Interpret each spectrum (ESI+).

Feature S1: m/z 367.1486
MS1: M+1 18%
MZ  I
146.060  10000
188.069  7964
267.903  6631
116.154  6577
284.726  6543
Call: Composition C17H23N2O7+; not identified further. A better scan would help confirm this. Much of the strong signal is not assigned to this ion. Eluted at 449 s. CE 40.

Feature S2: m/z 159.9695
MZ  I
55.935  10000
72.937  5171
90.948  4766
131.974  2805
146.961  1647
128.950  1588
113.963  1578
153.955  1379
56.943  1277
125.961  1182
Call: Likely inorganic or metal-containing ion. The spectrum may be mixed. Eluted at 497 s. CE 40.

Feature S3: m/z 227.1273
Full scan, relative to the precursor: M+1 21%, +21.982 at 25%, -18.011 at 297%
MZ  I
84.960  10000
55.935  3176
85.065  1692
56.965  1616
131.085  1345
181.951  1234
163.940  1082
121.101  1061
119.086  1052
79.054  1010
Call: Tentative composition C12H19O4+. Much of the strong signal is not assigned to this ion. Eluted at 502 s. CE 40.

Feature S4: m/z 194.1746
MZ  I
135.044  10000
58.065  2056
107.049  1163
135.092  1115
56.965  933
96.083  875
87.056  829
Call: No formula scored well. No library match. The spectrum may be mixed. Eluted at 449 s. CE 40.

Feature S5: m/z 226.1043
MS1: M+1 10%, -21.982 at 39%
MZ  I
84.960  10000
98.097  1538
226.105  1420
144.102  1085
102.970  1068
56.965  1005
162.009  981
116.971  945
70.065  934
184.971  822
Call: No formula scored well. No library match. Eluted at 467 s. CE 40.

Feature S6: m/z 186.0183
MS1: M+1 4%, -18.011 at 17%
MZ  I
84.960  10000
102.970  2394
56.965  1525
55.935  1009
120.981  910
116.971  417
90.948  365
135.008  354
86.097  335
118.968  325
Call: Likely inorganic or metal-containing ion. Eluted at 472 s. CE 40.

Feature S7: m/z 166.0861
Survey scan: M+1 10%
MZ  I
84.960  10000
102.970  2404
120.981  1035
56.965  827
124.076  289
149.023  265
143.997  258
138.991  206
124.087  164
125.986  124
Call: Tentative composition C9H12NO2+. Much of the strong signal is not assigned to this ion. Eluted at 490 s. CE 40.

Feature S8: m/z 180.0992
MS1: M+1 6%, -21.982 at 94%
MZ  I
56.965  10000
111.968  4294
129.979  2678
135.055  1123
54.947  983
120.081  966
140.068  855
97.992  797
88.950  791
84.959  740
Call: Tentative composition C8H15NNaO2+. Another ion of the same compound would help confirm this. Much of the strong signal is not assigned to this ion. Eluted at 449 s. CE 40.

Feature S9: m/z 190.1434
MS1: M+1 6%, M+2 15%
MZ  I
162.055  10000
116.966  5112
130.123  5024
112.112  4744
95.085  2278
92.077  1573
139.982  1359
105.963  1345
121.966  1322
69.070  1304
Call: Tentative composition C9H20NO3+. Much of the strong signal is not assigned to this ion. Eluted at 474 s. CE 40.

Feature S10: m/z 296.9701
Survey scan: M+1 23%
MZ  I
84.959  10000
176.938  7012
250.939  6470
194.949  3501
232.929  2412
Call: Likely inorganic or metal-containing ion. Eluted at 455 s. CE 40.

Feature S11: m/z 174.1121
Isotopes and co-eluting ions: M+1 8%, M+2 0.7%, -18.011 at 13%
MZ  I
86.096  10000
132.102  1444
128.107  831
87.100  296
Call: Tentatively N-acetyl-l-leucine, CC(=O)NC(CC(C)C)C(=O)O or a related isomer (C8H15NO3, [M+H]+). Class: Carboxylic acids and derivatives. Eluted at 494 s. CE 40.
Peak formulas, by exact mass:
132.102: C6H14NO2+ (loss of C2H2O)
128.107: C7H14NO+ (loss of CH2O2)
86.096: C5H12N+ (loss of C3H4O3)
Candidates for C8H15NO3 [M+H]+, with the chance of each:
0.63 N-acetyl-l-leucine, CC(=O)NC(CC(C)C)C(=O)O
0.06 N-Acetyl-allo-isoleucine, CCC(C)C(NC(C)=O)C(=O)O
0.06 N-acetyl-d-norleucine, CCCCC(NC(C)=O)C(=O)O
0.25 none of these

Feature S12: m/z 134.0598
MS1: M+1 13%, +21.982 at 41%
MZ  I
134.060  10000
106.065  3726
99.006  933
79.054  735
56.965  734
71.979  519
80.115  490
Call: Likely formula C8H7NO ([M+H]+, ion C8H8NO+). Eluted at 498 s. CE 40.
Peak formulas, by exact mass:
134.060: C8H8NO+ (precursor)
106.065: C7H8N+ (loss of CO)
79.054: C6H7+ (loss of C2HNO)
Candidates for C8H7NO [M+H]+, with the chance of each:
0.47 2-Oxindole, O=C1Cc2ccccc2N1
0.04 2,6b-dihydro-1aH-oxireno[2,3-b]indole, c1ccc2c(c1)NC1OC21
0.49 none of these

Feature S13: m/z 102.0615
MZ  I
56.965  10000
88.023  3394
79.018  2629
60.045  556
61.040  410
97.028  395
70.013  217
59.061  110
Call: No formula scored well. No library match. The spectrum may be mixed. Eluted at 481 s. CE 40.

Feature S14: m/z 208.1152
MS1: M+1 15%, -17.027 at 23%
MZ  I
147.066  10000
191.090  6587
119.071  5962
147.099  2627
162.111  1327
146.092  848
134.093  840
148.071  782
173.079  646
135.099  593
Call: Mass differences fit NH3 to 191.090, CH2O2 to 162.111. No formula scored well. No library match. Eluted at 458 s. CE 40.

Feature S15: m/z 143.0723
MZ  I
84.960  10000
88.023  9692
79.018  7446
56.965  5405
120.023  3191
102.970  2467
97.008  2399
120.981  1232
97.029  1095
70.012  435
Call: No formula scored well. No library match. The spectrum may be mixed. Eluted at 460 s. CE 40.

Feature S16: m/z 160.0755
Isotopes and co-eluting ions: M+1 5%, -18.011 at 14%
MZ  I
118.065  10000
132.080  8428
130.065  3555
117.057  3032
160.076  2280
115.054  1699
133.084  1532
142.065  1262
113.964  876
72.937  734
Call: Likely Indole-3-acetaldehyde, O=CCc1c[nH]c2ccccc12 or a close isomer (C10H9NO, [M+H]+). Class: Indoles and derivatives. Eluted at 459 s. CE 40.
Peak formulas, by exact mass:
160.076: C10H10NO+ (precursor)
142.065: C10H8N+ (loss of H2O)
132.080: C9H10N+ (loss of CO)
130.065: C9H8N+ (loss of CH2O)
118.065: C8H8N+ (loss of C2H2O)
117.057: C8H7N+•
115.054: C9H7+ (loss of CH3NO)
Candidates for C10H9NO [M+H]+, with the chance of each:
0.37 Indole-3-acetaldehyde, O=CCc1c[nH]c2ccccc12
0.63 none of these

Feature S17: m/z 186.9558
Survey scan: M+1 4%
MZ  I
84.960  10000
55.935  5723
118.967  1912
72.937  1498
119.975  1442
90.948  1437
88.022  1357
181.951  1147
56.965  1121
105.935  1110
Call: Likely inorganic or metal-containing ion. Eluted at 469 s. CE 40.

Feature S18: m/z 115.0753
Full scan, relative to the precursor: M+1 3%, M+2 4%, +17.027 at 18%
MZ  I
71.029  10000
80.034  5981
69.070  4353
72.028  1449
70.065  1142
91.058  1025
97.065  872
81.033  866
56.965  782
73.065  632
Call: Mass differences fit CH2O2 to 69.070. No formula scored well. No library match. Eluted at 467 s. CE 40.

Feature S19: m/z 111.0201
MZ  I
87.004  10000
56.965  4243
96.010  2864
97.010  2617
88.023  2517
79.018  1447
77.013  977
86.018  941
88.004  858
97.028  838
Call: No formula scored well. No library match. The spectrum may be mixed. Eluted at 459 s. CE 40.

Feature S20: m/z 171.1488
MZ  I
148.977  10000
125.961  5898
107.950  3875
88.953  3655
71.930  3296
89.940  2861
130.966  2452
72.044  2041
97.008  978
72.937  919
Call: Tentative composition C9H19N2O+. Much of the strong signal is not assigned to this ion. The spectrum may be mixed. Eluted at 471 s. CE 40.

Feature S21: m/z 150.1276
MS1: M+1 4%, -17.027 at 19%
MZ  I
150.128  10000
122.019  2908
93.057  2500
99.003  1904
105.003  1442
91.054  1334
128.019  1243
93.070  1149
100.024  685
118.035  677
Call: Tentative composition C10H16N+. Eluted at 503 s. CE 40.

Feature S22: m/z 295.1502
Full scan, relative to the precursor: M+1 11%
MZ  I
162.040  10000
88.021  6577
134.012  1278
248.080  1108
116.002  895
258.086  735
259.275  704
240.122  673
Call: Ranked ion formulas (unconfirmed): C12H27N2O2S2+ 0.34. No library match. Eluted at 494 s. CE 40.

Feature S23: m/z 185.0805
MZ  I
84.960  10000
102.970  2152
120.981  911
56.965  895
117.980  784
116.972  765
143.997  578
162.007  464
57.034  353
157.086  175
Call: Tentative composition C9H13O4+. Much of the strong signal is not assigned to this ion. The spectrum may be mixed. Eluted at 492 s. CE 40.

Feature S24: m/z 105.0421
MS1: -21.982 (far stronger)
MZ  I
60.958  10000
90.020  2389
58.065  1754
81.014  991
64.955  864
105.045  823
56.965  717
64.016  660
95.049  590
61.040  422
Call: Composition C4H6N2Na+; not identified further. Another ion of the same compound would help confirm this. Much of the strong signal is not assigned to this ion. Eluted at 475 s. CE 40.

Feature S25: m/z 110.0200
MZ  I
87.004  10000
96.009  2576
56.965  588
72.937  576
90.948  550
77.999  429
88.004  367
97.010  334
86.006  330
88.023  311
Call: Probably not a sample metabolite as such: magnesium adduct ion, MgC2H4N3O+. A better scan would help confirm this. Eluted at 459 s. CE 40.

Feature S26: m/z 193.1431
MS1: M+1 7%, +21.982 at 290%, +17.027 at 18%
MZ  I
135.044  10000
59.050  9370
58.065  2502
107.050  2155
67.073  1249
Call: Tentative composition C9H21O4+. The call may need more than this one scan. Much of the strong signal is not assigned to this ion. Eluted at 463 s. CE 40.

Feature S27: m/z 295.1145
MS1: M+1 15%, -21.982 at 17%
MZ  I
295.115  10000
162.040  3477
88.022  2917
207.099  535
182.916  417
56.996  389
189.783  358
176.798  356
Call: Tentative composition C13H20NaO6+. Another ion of the same compound would help confirm this. Eluted at 504 s. CE 40.

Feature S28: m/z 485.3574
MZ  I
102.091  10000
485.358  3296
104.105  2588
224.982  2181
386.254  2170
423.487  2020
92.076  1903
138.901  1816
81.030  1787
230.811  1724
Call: Ranked ion formulas (unconfirmed): C26H49N2O6+ 0.11. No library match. Eluted at 455 s. CE 40.

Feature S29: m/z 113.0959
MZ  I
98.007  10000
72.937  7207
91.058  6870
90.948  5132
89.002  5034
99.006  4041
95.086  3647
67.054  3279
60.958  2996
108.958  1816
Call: Likely formula C7H12O ([M+H]+, ion C7H13O+). Much of the strong signal is not assigned to this ion. The spectrum may be mixed. Eluted at 448 s. CE 40.

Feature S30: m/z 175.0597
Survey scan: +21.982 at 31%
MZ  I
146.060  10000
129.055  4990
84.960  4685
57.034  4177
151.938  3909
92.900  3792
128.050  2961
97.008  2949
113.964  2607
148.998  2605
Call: Tentative composition C7H11O5+. Much of the strong signal is not assigned to this ion. Eluted at 477 s. CE 40.

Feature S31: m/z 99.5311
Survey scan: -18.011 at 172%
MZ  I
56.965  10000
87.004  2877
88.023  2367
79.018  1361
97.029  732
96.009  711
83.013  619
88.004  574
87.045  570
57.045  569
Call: No formula scored well. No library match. Eluted at 473 s. CE 40.

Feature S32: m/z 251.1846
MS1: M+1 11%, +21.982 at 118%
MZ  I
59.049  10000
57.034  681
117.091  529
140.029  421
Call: [M+H]+ of C12H26O5; best candidate, uncertain: Tetrapropylene glycol, CC(O)COC(C)COC(C)COC(C)CO. Class: Organooxygen compounds. Eluted at 504 s. CE 40.
Peak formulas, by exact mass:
117.091: C6H13O2+
59.049: C3H7O+
57.034: C3H5O+
Candidates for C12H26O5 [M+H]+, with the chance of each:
0.53 Tetrapropylene glycol, CC(O)COC(C)COC(C)COC(C)CO
0.07 CC(O)COCC(C)OC(C)COCC(C)O
0.06 1-[2-[2-(2-hydroxypropoxy)propoxy]propoxy]propan-2-ol, CC(O)COCC(C)OCC(C)OCC(C)O
0.04 3-[3-[3-(3-hydroxypropoxy)propoxy]propoxy]propan-1-ol, OCCCOCCCOCCCOCCCO
0.30 none of these

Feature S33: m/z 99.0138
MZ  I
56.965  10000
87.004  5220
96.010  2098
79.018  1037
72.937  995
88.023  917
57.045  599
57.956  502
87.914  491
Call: No formula scored well. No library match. The spectrum may be mixed. Eluted at 461 s. CE 40.

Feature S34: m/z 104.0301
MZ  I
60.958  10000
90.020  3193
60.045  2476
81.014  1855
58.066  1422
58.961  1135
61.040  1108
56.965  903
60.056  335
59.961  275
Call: No formula scored well. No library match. Eluted at 465 s. CE 40.

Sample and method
Organism or sample type: Canis lupus familiaris
MS platform: Thermo Q Exactive Orbitrap
This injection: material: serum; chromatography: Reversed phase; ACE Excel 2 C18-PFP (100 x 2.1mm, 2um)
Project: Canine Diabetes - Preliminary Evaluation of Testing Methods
